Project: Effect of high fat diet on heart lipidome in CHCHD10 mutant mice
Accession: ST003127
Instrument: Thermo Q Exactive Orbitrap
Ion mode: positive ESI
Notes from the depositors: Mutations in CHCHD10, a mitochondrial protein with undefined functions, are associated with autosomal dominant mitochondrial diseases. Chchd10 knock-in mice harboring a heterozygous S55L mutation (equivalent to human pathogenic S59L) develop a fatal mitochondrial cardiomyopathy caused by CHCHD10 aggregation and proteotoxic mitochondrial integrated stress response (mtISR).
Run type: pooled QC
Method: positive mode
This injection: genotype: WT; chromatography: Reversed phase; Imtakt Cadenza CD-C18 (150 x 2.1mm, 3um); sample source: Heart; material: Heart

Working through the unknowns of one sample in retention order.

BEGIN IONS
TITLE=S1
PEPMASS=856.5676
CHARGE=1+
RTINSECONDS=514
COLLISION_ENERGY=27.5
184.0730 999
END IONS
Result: Tentative composition C46H83NO11P+.

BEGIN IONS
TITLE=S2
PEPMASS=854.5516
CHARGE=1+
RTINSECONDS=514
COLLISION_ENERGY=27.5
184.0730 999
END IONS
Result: Tentative composition C46H81NO11P+.

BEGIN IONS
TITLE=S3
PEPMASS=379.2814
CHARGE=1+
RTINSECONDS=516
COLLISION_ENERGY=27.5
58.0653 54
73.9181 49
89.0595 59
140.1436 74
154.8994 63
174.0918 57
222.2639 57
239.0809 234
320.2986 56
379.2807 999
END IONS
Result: Low-mass fragments fit 140.1436 C9H18N+, 89.0595 C4H9O2+, 58.0653 C3H8N+. Often a marker: 89.0595 (polyethylene glycol unit); isomers are possible.

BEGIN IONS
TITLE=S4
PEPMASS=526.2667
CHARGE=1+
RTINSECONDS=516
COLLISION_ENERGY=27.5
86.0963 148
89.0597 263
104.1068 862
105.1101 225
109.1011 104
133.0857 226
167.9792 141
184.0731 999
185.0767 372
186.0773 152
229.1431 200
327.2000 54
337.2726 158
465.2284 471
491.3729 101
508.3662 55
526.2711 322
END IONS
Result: Tentative composition C23H47KNNaO6P+. This ion alone may not settle the call. The spectrum may be mixed.
Annotated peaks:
  86.0963 C5H12N+
  104.1068 C5H14NO+
  109.1011 C8H13+
  526.2711 precursor

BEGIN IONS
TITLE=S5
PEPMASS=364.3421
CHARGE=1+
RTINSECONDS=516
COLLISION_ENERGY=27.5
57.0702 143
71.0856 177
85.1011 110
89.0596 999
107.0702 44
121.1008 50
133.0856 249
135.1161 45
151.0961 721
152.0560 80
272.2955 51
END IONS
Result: Tentatively 2-[2-(2-tetradecoxyethoxy)ethoxy]ethanol, CCCCCCCCCCCCCCOCCOCCOCCO or a related isomer (C20H42O4, [M+NH4]+). Class: Organooxygen compounds.
Candidates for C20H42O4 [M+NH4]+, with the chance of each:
  2-[2-(2-tetradecoxyethoxy)ethoxy]ethanol, CCCCCCCCCCCCCCOCCOCCOCCO, p=58%
  not listed, p=42%
Annotated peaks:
  57.0702 C4H9+
  71.0856 C5H11+
  85.1011 C6H13+
  107.0702 C4H11O3+
  121.1008 C9H13+
  135.1161 C10H15+
  151.0961 C6H15O4+

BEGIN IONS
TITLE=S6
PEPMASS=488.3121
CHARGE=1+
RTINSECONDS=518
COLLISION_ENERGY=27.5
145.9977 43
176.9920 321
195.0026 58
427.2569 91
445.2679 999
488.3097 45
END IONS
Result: Likely the lipid LPE O-18:1 (C23H48NO6P, [M+Na]+).
Annotated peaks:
  145.9977 C2H6NNaO3P+
  176.9920 C3H7NaO5P+
  195.0026 C3H9NaO6P+
  427.2569 C21H41NaO5P+ (C2H7NO lost)
  445.2679 C21H43NaO6P+ (C2H5N lost)
  488.3097 precursor

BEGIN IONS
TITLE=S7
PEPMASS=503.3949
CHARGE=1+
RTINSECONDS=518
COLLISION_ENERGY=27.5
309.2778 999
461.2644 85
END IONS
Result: Formula candidates: C28H55O7+ 0.11.

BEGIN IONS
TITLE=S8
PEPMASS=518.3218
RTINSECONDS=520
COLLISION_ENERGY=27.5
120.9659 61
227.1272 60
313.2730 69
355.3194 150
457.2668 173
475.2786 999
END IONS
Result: Tentatively the lipid LPE 19:0 (C24H50NO7P, [M+Na]+).
Annotated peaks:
  227.1272 C12H19O4+
  313.2730 C19H37O3+
  355.3194 C22H43O3+
  457.2668 C22H43NaO6P+ (C2H7NO lost)
  475.2786 C22H45NaO7P+ (C2H5N lost)
